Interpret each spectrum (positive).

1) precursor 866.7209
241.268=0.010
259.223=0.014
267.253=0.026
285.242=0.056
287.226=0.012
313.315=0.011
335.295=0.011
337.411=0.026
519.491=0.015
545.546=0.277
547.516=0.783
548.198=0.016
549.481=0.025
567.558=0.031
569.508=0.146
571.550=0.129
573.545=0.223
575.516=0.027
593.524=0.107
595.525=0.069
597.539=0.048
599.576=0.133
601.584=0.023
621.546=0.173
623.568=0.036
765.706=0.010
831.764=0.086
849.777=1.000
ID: Ion formula probably C55H96NO6+. RT 1564 s.

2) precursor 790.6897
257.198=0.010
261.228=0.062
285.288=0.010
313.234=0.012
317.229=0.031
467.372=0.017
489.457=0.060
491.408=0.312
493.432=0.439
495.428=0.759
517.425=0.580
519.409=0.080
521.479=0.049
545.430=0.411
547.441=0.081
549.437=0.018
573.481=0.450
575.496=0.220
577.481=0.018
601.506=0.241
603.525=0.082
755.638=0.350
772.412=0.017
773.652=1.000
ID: Ion formula C49H92NO6+; adduct and structure open. RT 1569 s.

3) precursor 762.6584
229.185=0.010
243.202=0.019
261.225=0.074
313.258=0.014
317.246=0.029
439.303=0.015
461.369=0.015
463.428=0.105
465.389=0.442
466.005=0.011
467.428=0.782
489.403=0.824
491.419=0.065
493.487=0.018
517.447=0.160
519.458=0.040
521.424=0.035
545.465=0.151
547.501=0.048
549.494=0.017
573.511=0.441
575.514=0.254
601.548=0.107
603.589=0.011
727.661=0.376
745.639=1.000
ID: Ion formula probably C47H88NO6+. RT 1533 s.

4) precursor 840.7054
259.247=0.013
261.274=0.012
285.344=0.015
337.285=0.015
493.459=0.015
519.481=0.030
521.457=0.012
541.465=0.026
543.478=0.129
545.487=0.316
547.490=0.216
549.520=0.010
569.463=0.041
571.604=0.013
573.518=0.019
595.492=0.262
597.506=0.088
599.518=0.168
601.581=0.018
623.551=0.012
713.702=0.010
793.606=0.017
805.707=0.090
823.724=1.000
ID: Ion formula probably C53H94NO6+. Much of the strong signal is not assigned to this ion. RT 1550 s.

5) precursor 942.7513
293.223=0.020
311.260=0.027
335.254=0.014
337.306=0.025
571.496=0.011
573.506=0.011
595.563=0.033
597.532=1.000
599.557=0.062
621.613=0.037
623.520=0.038
645.559=0.135 [C45H73O2+]
647.534=0.152
907.836=0.034
924.956=0.013
925.837=0.427
ID: Ion formula probably C61H100NO6+. Likely class: Glycerolipids. RT 1558 s.

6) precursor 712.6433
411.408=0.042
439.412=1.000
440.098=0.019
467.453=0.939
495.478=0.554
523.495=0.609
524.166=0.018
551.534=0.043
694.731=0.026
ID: Ion formula probably C43H86NO6+. A better scan would help confirm this. RT 1553 s.

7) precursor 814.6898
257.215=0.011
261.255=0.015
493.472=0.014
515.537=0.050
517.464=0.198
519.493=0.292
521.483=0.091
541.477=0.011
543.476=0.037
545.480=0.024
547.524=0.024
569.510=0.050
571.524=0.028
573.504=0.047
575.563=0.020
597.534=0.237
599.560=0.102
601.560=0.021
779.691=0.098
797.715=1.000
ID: Ion formula C51H92NO6+; adduct and structure open. A better scan would help confirm this. Much of the strong signal is not assigned to this ion. RT 1544 s.

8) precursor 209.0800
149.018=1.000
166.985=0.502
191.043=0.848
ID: Ion formula probably C11H13O4+. A better scan would help confirm this. Much of the strong signal is not assigned to this ion. RT 1551 s.

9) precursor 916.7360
267.175=0.022
285.274=0.032
317.225=0.037
335.238=0.023
337.261=0.035
545.449=0.013
595.498=0.112
597.482=1.000
598.215=0.019
599.477=0.072
601.508=0.078
603.566=0.111
615.608=0.013
617.538=0.373 [C39H71NO4+•]
619.508=0.274 [C42H67O3+]
621.480=0.214
623.515=0.017
635.481=0.022
881.760=0.061
899.731=0.803 [C59H97NO5+•]
916.734=0.059 [C59H98NO6+ precursor]
ID: Ion formula C59H98NO6+; adduct and structure open. Likely class: Glycerolipids. RT 1545 s.

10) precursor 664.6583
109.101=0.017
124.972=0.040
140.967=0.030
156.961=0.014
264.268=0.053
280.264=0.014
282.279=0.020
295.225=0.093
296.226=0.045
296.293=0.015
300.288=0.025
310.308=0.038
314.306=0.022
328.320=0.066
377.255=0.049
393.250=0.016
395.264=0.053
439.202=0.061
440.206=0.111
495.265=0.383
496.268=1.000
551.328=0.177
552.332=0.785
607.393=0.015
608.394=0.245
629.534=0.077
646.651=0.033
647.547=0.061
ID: Ion formula probably C43H86NO3+. Much of the strong signal is not assigned to this ion. RT 1536 s.

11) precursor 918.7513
267.222=0.017
269.219=0.015
285.231=0.030
287.245=0.021
335.217=0.015
337.270=0.060
547.436=0.019
571.458=0.029
573.479=0.013
595.499=0.024
597.530=0.731
598.439=0.036
599.492=0.744 [C38H65NO4+•]
600.352=0.013
601.481=0.042 [C38H65O5+]
603.528=0.032
615.500=0.011
617.557=0.013
619.535=0.112
621.483=0.360
623.459=0.168
625.504=0.014
647.517=0.023
649.519=0.012
817.694=0.014
883.738=0.078
901.723=1.000 [C59H97O6+ loss of NH3]
902.493=0.019
ID: Ion formula probably C59H100NO6+. A better scan would help confirm this. RT 1570 s.

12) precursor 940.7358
267.136=0.035
285.194=0.027
335.221=0.015
337.226=0.127
359.185=0.014
595.430=0.124
597.500=0.013
619.491=0.074 [C38H67O6+]
621.452=1.000 [C40H61O5+]
622.127=0.021
623.456=0.040
641.492=0.014
643.459=0.071
645.438=0.032
647.488=0.033
880.696=0.015
881.845=0.012
882.763=0.013
905.728=0.030
921.930=0.011
923.666=0.415
ID: Ion formula probably C61H98NO6+. RT 1537 s.

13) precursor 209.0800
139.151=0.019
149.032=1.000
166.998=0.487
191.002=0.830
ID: Ion formula probably C11H13O4+. Much of the strong signal is not assigned to this ion. RT 1541 s.

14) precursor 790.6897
229.150=0.013
263.279=0.015
491.481=0.692 [C33H63O2+]
493.422=1.000 [C31H57O4+]
494.131=0.021
519.456=0.188
521.434=0.018
545.475=0.172 [C32H65O6+]
547.476=0.127
549.447=0.010
573.490=0.241
575.591=0.018
601.530=0.848
602.206=0.018
675.607=0.010
755.697=0.109
773.690=0.822 [C49H91NO5+•]
ID: Ion formula C49H92NO6+; adduct and structure open. Likely class: Glycerolipids. A better scan would help confirm this. RT 1560 s.

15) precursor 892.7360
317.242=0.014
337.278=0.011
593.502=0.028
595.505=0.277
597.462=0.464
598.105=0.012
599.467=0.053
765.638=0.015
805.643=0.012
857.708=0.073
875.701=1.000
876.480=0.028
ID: Ion formula probably C57H98NO6+. RT 1552 s.

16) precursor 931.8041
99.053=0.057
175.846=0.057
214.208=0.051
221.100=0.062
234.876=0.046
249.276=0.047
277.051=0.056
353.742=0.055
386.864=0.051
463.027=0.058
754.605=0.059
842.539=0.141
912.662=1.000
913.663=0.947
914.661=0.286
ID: Ion formula probably C57H107N2O7+. This ion alone may not settle the call. RT 1546 s.

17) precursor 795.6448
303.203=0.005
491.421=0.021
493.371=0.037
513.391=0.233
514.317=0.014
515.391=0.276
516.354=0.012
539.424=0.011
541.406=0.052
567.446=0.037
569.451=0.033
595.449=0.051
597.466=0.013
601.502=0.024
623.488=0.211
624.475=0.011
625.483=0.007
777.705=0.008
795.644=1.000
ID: Ion formula probably C49H88NaO6+. A better scan would help confirm this. RT 1563 s.

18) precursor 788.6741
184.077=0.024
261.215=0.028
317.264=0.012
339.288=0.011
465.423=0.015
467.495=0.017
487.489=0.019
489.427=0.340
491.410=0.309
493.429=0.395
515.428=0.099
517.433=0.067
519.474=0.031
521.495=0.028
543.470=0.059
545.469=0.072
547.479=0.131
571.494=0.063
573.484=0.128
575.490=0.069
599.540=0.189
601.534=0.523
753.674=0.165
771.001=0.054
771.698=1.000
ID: Ion formula probably C49H90NO6+. Much of the strong signal is not assigned to this ion. RT 1540 s.

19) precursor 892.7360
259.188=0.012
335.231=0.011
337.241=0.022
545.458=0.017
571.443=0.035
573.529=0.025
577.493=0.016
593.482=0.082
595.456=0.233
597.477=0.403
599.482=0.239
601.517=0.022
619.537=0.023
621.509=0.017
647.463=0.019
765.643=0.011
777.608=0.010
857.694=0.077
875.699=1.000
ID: Ion formula C57H98NO6+; adduct and structure open. RT 1563 s.

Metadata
Organism: Homo sapiens
MS platform: LTQ Velos ETD
Sample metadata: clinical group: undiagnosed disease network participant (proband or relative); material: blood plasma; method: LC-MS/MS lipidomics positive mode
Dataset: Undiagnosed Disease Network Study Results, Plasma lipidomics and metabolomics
